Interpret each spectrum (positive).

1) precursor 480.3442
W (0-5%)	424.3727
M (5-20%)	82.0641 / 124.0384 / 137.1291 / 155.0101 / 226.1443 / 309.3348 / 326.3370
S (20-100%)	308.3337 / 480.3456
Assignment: The ion is C24H51NO6P+. RT = 9.2 min

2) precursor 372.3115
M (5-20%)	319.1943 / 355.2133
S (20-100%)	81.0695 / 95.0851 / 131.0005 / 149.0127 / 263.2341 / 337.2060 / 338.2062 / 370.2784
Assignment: Ion formula probably C21H42NO4+. A better scan would help confirm this. Some main peaks are unassigned, so the spectrum may be mixed. RT = 9.2 min

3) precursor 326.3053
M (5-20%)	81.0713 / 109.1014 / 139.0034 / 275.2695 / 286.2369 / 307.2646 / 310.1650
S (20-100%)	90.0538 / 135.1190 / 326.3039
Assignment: The ion is C20H40NO2+. RT = 9.2 min

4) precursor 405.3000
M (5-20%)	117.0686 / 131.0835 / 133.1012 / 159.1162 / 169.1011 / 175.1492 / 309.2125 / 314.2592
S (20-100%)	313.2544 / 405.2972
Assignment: Ion formula probably C25H41O4+. RT = 9.3 min

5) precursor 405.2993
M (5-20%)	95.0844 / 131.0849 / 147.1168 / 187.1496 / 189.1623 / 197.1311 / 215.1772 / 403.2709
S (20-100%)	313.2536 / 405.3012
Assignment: Ion C25H41O4+, likely [M+H]+ of C25H40O4; structure open. RT = 9.3 min

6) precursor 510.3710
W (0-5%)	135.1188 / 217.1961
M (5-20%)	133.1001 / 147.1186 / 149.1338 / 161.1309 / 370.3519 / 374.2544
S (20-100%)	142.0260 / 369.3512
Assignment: [M+H]+ of C29H52NO4P; a weak lead is CC(C)CCCC(C)C1CCC2C3CC=C4CC(OP(=O)(O)OCCN)CCC4(C)C3CCC12C or something close to it. A better scan would help confirm this. RT = 9.3 min.
Fragment ions: 369.3512 C27H45+ (C2H8NO4P lost) | 142.0260 C2H9NO4P+ | 133.1001 C10H13+
Chance of each structure for C29H52NO4P [M+H]+: CC(C)CCCC(C)C1CCC2C3CC=C4CC(OP(=O)(O)OCCN)CCC4(C)C3CCC12C, p=39% | other, p=61%

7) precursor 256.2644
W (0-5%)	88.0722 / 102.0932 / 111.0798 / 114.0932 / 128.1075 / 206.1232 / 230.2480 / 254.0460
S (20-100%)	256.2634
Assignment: Ion formula probably C16H34NO+. A better scan would help confirm this. RT = 9.3 min

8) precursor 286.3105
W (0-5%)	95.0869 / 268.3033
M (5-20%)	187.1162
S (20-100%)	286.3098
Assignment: Ion formula probably C18H40NO+. RT = 9.3 min

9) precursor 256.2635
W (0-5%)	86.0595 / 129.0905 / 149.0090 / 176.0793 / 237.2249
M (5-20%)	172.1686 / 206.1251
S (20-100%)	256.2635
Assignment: The ion is C16H34NO+. A better scan would help confirm this. RT = 9.3 min

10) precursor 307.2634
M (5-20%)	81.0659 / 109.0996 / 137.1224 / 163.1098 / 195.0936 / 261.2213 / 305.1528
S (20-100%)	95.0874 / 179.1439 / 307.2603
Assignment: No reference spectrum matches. No confident formula. Precursor loses C2H6O to 261.2213. RT = 9.4 min

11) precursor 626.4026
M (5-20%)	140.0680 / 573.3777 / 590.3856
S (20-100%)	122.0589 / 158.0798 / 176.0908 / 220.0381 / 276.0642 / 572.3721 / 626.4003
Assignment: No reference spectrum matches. No confident formula. Precursor loses 3 H2O to 572.3721. RT = 9.4 min

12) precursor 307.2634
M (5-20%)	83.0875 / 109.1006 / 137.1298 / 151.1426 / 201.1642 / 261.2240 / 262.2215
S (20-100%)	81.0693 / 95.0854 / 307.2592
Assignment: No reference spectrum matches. Formula candidates: C20H35O2+ 0.09. Low-mass fragments fit 109.1006 C8H13+, 95.0854 C7H11+, 81.0693 C6H9+. RT = 9.4 min

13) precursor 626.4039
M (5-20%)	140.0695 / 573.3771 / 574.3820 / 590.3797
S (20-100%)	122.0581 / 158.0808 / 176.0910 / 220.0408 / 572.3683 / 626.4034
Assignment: Ion formula probably C37H56NO7+. RT = 9.4 min.
Fragment ions: 626.4034 C37H56NO7+ precursor | 573.3771 C34H53O7+ (C3H3N lost) | 572.3683 C34H52O7+• | 176.0910 C7H14NO4+ | 158.0808 C7H12NO3+ | 140.0695 C7H10NO2+

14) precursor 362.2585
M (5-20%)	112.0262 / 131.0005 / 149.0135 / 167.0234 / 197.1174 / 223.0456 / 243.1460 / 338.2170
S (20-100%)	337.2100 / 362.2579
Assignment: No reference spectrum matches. No confident formula. RT = 9.4 min

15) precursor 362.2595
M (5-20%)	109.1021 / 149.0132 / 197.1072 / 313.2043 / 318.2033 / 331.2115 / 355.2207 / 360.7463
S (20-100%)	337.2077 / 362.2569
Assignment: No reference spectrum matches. No confident formula. RT = 9.4 min

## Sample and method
Species: Mus musculus
Mass spectrometer: maXis
This injection: method: reverse phase C18, ESI positive, maXis Impact HD; treatment: high-fat diet; extract: ethanol-water (9:1); health: HCC; time: 11 months; material: feces; strain: C57Bl/6; antibiotics: none
Dataset: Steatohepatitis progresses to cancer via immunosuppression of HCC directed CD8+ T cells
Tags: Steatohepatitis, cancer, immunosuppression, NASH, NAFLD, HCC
